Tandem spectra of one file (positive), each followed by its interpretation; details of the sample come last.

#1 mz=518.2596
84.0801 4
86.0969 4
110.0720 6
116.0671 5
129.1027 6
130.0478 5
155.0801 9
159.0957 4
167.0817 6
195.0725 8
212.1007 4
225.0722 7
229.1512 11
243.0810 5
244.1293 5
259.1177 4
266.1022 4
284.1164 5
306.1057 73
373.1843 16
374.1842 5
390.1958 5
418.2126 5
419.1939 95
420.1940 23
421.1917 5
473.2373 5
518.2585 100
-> C23H37N5NaO7+; most likely C23H37N5O7 as [M+Na]+. No structure assigned. A better scan would help confirm this. RT 3.3 min.
Annotated peaks: 84.0801 = C5H10N+ | 86.0969 = C5H12N+ | 110.0720 = C5H8N3+ | 129.1027 = C6H13N2O+ | 130.0478 = C3H9NNaO3+ | 229.1512 = C9H22N2NaO3+ | 418.2126 = C20H28N5O5+ | 421.1917 = C19H30N2NaO7+ | 473.2373 = C22H34N4NaO6+ | 518.2585 = precursor

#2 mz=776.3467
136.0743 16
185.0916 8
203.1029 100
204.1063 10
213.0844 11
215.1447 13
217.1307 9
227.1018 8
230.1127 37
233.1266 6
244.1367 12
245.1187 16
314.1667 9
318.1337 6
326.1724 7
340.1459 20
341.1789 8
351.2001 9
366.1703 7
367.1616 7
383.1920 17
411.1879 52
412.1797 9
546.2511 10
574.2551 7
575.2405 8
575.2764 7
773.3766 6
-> C35H50N7O13+; most likely C35H49N7O13 as [M+H]+. No structure assigned. A better scan would help confirm this. RT 3.3 min.
Annotated peaks: 185.0916 = C8H13N2O3+ | 215.1447 = C15H19O+ | 217.1307 = C8H17N4O3+

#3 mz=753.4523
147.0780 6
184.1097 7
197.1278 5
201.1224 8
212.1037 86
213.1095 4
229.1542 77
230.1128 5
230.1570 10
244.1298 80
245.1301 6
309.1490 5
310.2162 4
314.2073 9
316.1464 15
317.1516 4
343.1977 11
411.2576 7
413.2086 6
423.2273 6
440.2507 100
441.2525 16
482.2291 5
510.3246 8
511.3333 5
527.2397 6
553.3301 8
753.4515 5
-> C35H61N8O10+; most likely C35H60N8O10 as [M+H]+. No structure assigned. RT 3.3 min.
Annotated peaks: 147.0780 = C5H11N2O3+ | 212.1037 = C9H14N3O3+ | 482.2291 = C21H32N5O8+ | 527.2397 = C23H35N4O10+ | 753.4515 = precursor

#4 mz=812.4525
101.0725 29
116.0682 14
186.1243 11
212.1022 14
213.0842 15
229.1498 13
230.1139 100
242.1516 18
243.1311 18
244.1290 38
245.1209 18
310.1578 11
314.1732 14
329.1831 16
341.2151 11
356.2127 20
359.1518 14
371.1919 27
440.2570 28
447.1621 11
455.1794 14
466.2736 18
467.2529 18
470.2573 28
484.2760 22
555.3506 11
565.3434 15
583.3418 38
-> Tentative composition C36H62N9O12+. A better scan would help confirm this. RT 3.3 min.
Annotated peaks: 101.0725 = C4H9N2O+ | 186.1243 = C8H16N3O2+

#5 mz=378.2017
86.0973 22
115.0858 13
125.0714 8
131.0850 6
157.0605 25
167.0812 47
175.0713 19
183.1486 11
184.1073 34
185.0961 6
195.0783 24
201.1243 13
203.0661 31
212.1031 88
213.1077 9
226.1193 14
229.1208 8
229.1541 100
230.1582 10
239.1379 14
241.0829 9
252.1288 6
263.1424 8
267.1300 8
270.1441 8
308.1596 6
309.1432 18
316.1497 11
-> Likely magnesium adduct ion: MgC18H30N2O5+. RT 3.3 min.

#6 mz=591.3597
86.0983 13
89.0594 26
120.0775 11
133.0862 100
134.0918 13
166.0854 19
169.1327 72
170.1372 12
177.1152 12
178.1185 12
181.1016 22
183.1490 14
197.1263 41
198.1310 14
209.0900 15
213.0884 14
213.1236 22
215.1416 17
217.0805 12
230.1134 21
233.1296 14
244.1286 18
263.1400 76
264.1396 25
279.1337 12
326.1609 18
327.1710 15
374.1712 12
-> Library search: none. No confident formula. By mass alone: 89.0594 C4H9O2+, 86.0983 C5H12N+. Commonly read as 89.0594 (polyethylene glycol unit), though other structures fit. RT 3.3 min.

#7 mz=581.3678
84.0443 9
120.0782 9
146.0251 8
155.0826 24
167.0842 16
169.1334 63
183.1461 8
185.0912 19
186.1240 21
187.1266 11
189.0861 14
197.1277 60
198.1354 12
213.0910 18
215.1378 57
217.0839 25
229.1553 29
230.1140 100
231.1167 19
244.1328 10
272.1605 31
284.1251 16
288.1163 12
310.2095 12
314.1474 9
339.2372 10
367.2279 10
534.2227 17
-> Tentatively CC(C)CC(NC(=O)C(NC(=O)C1CCCN1)C(C)C)C(=O)NCC(=O)N1CCCC1C(=O)NC(C(=O)O)C(C)C or a related isomer (C28H48N6O7, [M+H]+). RT 3.3 min.
Candidates for C28H48N6O7 [M+H]+, with the chance of each: 0.41 CC(C)CC(NC(=O)C(NC(=O)C1CCCN1)C(C)C)C(=O)NCC(=O)N1CCCC1C(=O)NC(C(=O)O)C(C)C | 0.59 none of these
Annotated peaks: 84.0443 = C4H6NO+ | 155.0826 = C7H11N2O2+ | 167.0842 = C13H11+ | 169.1334 = C9H17N2O+ | 185.0912 = C8H13N2O3+ | 186.1240 = C8H16N3O2+ | 189.0861 = C7H13N2O4+ | 197.1277 = C10H17N2O2+ | 198.1354 = C8H16N5O+ | 213.0910 = C14H13O2+ | 215.1378 = C10H19N2O3+ | 229.1553 = C11H21N2O3+ | 230.1140 = C9H16N3O4+ | 244.1328 = C15H18NO2+ | 272.1605 = C12H22N3O4+ | 367.2279 = C13H31N6O6+

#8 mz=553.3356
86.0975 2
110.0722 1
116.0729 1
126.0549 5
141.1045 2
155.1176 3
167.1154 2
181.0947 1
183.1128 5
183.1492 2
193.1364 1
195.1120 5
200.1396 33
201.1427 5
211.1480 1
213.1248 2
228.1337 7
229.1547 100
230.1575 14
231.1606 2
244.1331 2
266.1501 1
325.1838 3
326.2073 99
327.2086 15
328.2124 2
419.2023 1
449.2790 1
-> Tentatively CCC(C)C(NC(=O)C(N)CC(N)=O)C(=O)N1CCCC1C(=O)N1CCCC1C(=O)NC(CC(C)C)C(=O)O or a related isomer (C26H44N6O7, [M+H]+). A better scan would help confirm this. RT 3.4 min.
Candidates for C26H44N6O7 [M+H]+, with the chance of each: 0.30 CCC(C)C(NC(=O)C(N)CC(N)=O)C(=O)N1CCCC1C(=O)N1CCCC1C(=O)NC(CC(C)C)C(=O)O | 0.09 CCC(C)C(NC(=O)C1CCCN1C(=O)C1CCCN1C(=O)C(NC(=O)C(N)CC(N)=O)C(C)CC)C(=O)O (in silico) | 0.61 none of these
Annotated peaks: 126.0549 = C6H8NO2+ | 183.1128 = C9H15N2O2+ | 195.1120 = C10H15N2O2+ | 200.1396 = C9H18N3O2+ | 228.1337 = C10H18N3O3+ | 229.1547 = C11H21N2O3+

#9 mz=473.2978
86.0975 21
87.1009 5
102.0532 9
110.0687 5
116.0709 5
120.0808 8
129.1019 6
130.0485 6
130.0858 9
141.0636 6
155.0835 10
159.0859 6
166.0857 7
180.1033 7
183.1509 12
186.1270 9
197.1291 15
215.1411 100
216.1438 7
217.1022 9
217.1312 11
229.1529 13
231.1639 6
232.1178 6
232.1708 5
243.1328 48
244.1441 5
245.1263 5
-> C22H41N4O7+; most likely C22H40N4O7 as [M+H]+. No structure assigned. A better scan would help confirm this. RT 3.4 min.
Annotated peaks: 86.0975 = C5H12N+ | 116.0709 = C5H10NO2+ | 120.0808 = C8H10N+ | 129.1019 = C6H13N2O+ | 130.0858 = C6H12NO2+ | 155.0835 = C7H11N2O2+ | 159.0859 = C5H11N4O2+ | 166.0857 = C9H12NO2+ | 180.1033 = C10H14NO2+ | 183.1509 = C10H19N2O+ | 186.1270 = C13H16N+ | 197.1291 = C10H17N2O2+ | 217.1022 = C17H13+ | 229.1529 = C11H21N2O3+ | 232.1178 = C10H18NO5+ | 232.1708 = C15H22NO+ | 244.1441 = C14H18N3O+

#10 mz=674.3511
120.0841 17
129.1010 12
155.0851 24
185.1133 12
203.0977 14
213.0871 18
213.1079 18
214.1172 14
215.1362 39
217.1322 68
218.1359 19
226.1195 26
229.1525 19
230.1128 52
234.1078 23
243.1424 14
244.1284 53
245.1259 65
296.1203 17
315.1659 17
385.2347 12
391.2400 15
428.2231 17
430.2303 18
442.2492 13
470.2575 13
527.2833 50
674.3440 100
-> Tentatively CC(C)C(NC(=O)C(CO)NC(=O)C(CCC(N)=O)NC(=O)C1CCCN1C(=O)C1CCCN1C(=O)C(N)Cc1ccccc1)C(=O)O or a related isomer (C32H47N7O9, [M+H]+). A better scan would help confirm this. RT 3.4 min.
Candidates for C32H47N7O9 [M+H]+, with the chance of each: 0.70 CC(C)C(NC(=O)C(CO)NC(=O)C(CCC(N)=O)NC(=O)C1CCCN1C(=O)C1CCCN1C(=O)C(N)Cc1ccccc1)C(=O)O | 0.30 none of these
Annotated peaks: 155.0851 = C12H11+ | 185.1133 = C6H13N6O+ | 226.1195 = C10H16N3O3+ | 229.1525 = C11H21N2O3+ | 674.3440 = precursor

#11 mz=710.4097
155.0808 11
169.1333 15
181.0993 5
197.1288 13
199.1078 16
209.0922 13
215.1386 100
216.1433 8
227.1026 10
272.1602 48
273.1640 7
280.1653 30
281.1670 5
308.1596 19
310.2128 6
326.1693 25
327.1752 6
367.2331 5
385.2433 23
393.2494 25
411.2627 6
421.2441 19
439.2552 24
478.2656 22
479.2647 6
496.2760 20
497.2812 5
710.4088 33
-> Tentatively CC(C)CC(NC(=O)C(NC(=O)C1CCCN1C(=O)C(N)CCC(=O)O)C(C)C)C(=O)NCC(=O)N1CCCC1C(=O)NC(C(=O)O)C(C)C or a related isomer (C33H55N7O10, [M+H]+). RT 3.4 min.
Candidates for C33H55N7O10 [M+H]+, with the chance of each: 0.66 CC(C)CC(NC(=O)C(NC(=O)C1CCCN1C(=O)C(N)CCC(=O)O)C(C)C)C(=O)NCC(=O)N1CCCC1C(=O)NC(C(=O)O)C(C)C | 0.34 none of these
Annotated peaks: 155.0808 = C7H11N2O2+ | 169.1333 = C9H17N2O+ | 197.1288 = C10H17N2O2+ | 199.1078 = C9H15N2O3+ | 209.0922 = C10H13N2O3+ | 215.1386 = C10H19N2O3+ | 280.1653 = C14H22N3O3+ | 310.2128 = C16H28N3O3+ | 710.4088 = precursor

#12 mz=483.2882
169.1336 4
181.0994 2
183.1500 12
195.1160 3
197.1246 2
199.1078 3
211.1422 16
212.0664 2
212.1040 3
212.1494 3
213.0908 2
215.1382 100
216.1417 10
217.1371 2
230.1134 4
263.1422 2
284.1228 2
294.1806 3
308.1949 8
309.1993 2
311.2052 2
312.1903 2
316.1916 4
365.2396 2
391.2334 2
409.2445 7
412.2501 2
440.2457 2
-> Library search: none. Formula candidates: C25H43N2O5S+, score 0.09. RT 3.4 min.

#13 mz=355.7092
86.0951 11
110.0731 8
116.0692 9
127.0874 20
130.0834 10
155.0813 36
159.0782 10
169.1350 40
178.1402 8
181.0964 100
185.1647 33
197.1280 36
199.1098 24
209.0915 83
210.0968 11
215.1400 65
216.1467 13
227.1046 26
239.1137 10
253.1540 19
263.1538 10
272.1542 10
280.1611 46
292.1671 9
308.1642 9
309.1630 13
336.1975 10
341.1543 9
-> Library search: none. No confident formula. By mass alone: 116.0692 C5H10NO2+, 86.0951 C5H12N+. RT 3.4 min.

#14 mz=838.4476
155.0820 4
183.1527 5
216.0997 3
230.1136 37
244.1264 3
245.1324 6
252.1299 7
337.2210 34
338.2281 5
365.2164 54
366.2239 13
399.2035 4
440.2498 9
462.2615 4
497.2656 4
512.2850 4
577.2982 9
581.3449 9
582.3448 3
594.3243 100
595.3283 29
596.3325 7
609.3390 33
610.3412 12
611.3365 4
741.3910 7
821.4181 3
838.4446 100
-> Tentatively CCC(C)C(NC(=O)C1CCCN1C(=O)CNC(=O)C1CCCN1C(=O)C(Cc1ccccc1)NC(=O)C1CCCN1)C(=O)N1CCCC1C(=O)NC(CC(N)=O)C(=O)O or a related isomer (C41H59N9O10, [M+H]+). Class: Peptidomimetics. RT 3.4 min.
Candidates for C41H59N9O10 [M+H]+, with the chance of each: 0.52 CCC(C)C(NC(=O)C1CCCN1C(=O)CNC(=O)C1CCCN1C(=O)C(Cc1ccccc1)NC(=O)C1CCCN1)C(=O)N1CCCC1C(=O)NC(CC(N)=O)C(=O)O | 0.05 CC(C)CC(NC(=O)C1CCCN1C(=O)CNC(=O)C1CCCN1C(=O)C(Cc1ccccc1)NC(=O)C1CCCN1)C(=O)N1CCCC1C(=O)NC(CC(N)=O)C(=O)O (in silico) | 0.43 none of these
Annotated peaks: 155.0820 = C7H11N2O2+ | 741.3910 = C36H53N8O9+ | 838.4446 = precursor

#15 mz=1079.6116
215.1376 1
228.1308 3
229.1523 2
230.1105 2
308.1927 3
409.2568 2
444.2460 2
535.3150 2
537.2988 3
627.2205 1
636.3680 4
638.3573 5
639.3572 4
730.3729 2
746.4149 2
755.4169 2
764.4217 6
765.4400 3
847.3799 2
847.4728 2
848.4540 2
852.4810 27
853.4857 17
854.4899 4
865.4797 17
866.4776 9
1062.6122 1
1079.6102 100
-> Tentatively CCC(C)C(NC(=O)C(N)CC(N)=O)C(=O)N1CCCC1C(=O)N1CCCC1C(=O)NC(CC(C)C)C(=O)NC(C(=O)NC(CCC(N)=O)C(=O)NC(C(=O)N1CCCC1C(=O)NC(C(=O)O)C(C)C)C(C)O)C(C)O or a related isomer (C49H82N12O15, [M+H]+). RT 3.5 min.
Candidates for C49H82N12O15 [M+H]+, with the chance of each: 0.34 CCC(C)C(NC(=O)C(N)CC(N)=O)C(=O)N1CCCC1C(=O)N1CCCC1C(=O)NC(CC(C)C)C(=O)NC(C(=O)NC(CCC(N)=O)C(=O)NC(C(=O)N1CCCC1C(=O)NC(C(=O)O)C(C)C)C(C)O)C(C)O | 0.03 CC(C)CC(NC(=O)C1CCCN1C(=O)C1CCCN1C(=O)C(CC(C)C)NC(=O)C(N)CC(N)=O)C(=O)NC(C(=O)NC(CCC(N)=O)C(=O)NC(C(=O)N1CCCC1C(=O)NC(C(=O)O)C(C)C)C(C)O)C(C)O (in silico) | 0.63 none of these

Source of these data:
MS platform: maXis
Sample metadata: treatment: Cholic acid; time: 6 h; setting: bioreactor
Study: Bile Acid Bioreactor Samples
